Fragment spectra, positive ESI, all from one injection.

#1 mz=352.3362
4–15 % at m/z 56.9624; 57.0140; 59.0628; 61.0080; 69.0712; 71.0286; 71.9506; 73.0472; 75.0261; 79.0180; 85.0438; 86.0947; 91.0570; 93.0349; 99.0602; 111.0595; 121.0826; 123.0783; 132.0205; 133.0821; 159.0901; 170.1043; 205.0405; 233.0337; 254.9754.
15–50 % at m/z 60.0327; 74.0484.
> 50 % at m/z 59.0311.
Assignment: Low-mass fragments fit 86.0947 C5H12N+, 79.0180 C5H3O+. No confident formula. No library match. Retention time: 22.8 min.

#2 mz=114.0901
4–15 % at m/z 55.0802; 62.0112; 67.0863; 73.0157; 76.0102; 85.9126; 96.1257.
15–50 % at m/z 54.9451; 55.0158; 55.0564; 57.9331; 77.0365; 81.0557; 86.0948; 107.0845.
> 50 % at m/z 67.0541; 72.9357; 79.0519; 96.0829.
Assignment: Ion formula C6H12NO+; adduct and structure open. Some main peaks are unassigned, so the spectrum may be mixed. Retention time: 23.0 min.

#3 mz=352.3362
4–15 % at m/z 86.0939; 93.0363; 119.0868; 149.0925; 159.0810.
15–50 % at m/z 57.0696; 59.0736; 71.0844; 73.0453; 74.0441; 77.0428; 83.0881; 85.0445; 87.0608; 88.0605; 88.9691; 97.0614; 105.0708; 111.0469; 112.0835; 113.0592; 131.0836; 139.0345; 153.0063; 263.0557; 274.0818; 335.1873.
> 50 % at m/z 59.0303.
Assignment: Low-mass fragments fit 113.0592 C6H9O2+, 71.0844 C5H11+, 57.0696 C4H9+. No confident formula. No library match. Retention time: 23.0 min.

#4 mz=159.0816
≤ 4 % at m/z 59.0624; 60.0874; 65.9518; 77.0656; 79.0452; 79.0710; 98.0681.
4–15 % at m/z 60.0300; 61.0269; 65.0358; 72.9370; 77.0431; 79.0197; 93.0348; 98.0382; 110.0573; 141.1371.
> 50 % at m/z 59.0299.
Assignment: No confident formula. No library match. Retention time: 23.0 min.

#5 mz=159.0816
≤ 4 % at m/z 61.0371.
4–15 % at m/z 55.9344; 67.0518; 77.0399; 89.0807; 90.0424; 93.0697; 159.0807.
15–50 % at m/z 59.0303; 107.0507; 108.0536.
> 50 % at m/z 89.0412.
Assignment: Formula candidates: C8H15OS+ 0.30. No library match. Retention time: 23.0 min.

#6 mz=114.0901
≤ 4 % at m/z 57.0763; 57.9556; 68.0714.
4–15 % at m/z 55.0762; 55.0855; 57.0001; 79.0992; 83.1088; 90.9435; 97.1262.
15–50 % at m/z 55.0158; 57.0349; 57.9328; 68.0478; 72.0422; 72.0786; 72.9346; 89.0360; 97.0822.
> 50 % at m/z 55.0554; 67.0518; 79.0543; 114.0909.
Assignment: Ion formula C6H12NO+; adduct and structure open. A better scan would help confirm this. Some main peaks are unassigned, so the spectrum may be mixed. Retention time: 22.7 min.

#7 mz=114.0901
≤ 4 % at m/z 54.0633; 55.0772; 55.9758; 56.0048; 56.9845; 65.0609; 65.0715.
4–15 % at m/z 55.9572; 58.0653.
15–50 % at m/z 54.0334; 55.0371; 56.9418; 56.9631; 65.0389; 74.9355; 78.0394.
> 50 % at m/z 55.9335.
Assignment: Ion formula C6H12NO+; adduct and structure open. A better scan would help confirm this. Some main peaks are unassigned, so the spectrum may be mixed. Retention time: 22.7 min.

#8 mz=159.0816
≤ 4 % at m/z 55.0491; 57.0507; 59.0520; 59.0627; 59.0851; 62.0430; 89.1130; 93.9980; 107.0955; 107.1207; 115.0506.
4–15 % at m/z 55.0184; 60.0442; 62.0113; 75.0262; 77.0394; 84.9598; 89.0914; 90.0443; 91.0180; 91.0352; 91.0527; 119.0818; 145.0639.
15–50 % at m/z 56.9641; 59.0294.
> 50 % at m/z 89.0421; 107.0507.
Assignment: Low-mass fragments fit 55.0184 C3H3O+. No confident formula. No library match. Retention time: 23.0 min.

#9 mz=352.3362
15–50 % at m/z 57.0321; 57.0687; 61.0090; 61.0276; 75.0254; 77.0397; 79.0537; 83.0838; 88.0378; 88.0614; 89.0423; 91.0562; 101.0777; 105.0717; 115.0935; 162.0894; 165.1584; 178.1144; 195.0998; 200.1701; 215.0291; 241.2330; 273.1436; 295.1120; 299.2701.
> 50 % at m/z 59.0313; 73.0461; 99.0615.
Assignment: Low-mass fragments fit 88.0378 C3H6NO2+, 83.0838 C6H11+, 79.0537 C6H7+, 61.0276 C2H5O2+, 57.0687 C4H9+, 57.0321 C3H5O+. No confident formula. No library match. Retention time: 22.8 min.

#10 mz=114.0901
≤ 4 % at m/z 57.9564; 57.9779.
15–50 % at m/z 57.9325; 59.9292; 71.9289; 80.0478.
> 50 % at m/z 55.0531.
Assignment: Ion C6H12NO+, likely [M+H]+ of C6H11NO; structure open. Confidence 0.76. Retention time: 22.9 min.
Peaks:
80.0478 C5H6N+ loss of CH6O
55.0531 C4H7+ loss of C2H5NO

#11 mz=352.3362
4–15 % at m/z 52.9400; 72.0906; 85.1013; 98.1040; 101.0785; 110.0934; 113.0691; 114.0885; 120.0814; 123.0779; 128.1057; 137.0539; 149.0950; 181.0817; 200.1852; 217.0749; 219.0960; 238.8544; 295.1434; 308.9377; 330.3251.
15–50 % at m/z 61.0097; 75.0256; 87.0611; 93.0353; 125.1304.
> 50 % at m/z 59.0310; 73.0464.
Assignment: Low-mass fragments fit 125.1304 C9H17+, 85.1013 C6H13+. No confident formula. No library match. Retention time: 22.9 min.

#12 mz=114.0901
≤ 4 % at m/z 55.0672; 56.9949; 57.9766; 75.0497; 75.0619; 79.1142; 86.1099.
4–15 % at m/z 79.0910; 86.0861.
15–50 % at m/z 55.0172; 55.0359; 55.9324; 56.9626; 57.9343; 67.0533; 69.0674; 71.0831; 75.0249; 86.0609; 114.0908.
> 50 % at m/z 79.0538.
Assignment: Ion formula C6H12NO+; adduct and structure open. Retention time: 22.8 min.

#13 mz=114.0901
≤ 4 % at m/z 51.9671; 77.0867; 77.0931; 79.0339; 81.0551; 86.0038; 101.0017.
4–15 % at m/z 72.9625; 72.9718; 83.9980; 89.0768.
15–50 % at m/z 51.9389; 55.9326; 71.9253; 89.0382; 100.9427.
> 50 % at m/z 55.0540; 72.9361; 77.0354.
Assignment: Best ion formula, uncertain: C6H12NO+. Some main peaks are unassigned, so the spectrum may be mixed. Retention time: 23.1 min.

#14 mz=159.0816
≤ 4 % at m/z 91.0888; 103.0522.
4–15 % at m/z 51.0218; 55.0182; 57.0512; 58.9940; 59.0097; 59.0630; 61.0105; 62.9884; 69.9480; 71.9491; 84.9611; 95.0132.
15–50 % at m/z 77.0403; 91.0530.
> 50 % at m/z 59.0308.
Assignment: Low-mass fragments fit 55.0182 C3H3O+. No confident formula. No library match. Retention time: 23.0 min.

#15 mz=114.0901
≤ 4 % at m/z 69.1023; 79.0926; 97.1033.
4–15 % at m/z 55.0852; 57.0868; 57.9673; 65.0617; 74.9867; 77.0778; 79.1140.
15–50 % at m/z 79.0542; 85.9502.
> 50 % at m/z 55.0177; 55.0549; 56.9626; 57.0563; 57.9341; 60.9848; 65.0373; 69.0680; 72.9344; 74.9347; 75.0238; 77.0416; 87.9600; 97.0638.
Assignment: Ion C6H12NO+, likely [M+H]+ of C6H11NO; structure open. Some main peaks are unassigned, so the spectrum may be mixed. Retention time: 22.9 min.

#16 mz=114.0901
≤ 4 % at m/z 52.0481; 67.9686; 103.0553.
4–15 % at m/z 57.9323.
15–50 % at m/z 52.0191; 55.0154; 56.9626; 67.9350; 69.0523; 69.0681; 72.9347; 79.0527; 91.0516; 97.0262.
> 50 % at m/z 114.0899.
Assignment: Best ion formula, uncertain: C6H12NO+. Some main peaks are unassigned, so the spectrum may be mixed. Retention time: 23.1 min.

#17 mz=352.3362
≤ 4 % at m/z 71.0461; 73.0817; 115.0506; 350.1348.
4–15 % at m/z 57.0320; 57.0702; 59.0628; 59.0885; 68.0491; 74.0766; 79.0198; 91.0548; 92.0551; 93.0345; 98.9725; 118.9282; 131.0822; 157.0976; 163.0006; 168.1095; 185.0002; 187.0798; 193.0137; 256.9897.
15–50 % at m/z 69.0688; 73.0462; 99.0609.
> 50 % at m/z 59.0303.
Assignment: Low-mass fragments fit 69.0688 C5H9+, 68.0491 C4H6N+, 57.0702 C4H9+, 57.0320 C3H5O+. No confident formula. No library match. Retention time: 23.0 min.

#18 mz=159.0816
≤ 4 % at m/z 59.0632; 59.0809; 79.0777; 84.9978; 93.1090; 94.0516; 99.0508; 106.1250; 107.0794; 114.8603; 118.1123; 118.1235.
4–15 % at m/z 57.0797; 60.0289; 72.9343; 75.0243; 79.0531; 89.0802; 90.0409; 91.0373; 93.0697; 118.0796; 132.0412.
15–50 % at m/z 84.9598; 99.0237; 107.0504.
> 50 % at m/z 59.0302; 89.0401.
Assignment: Low-mass fragments fit 93.0697 C7H9+. No confident formula. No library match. Retention time: 22.9 min.

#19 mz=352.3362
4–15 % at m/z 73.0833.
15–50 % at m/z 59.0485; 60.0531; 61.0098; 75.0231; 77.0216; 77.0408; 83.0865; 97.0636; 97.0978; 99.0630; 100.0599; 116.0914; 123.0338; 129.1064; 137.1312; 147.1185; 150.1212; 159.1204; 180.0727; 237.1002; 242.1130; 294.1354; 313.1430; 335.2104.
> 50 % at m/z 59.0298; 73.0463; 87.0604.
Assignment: Low-mass fragments fit 137.1312 C10H17+, 77.0216 C2H5O3+, 59.0485 C3H7O+. No confident formula. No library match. Retention time: 22.7 min.

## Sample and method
Species: Brachypodium distachyon and Pseudomonas fluorescens
Mass spectrometer: 6520 Quadrupole Time-of-Flight LC/MS
Sample: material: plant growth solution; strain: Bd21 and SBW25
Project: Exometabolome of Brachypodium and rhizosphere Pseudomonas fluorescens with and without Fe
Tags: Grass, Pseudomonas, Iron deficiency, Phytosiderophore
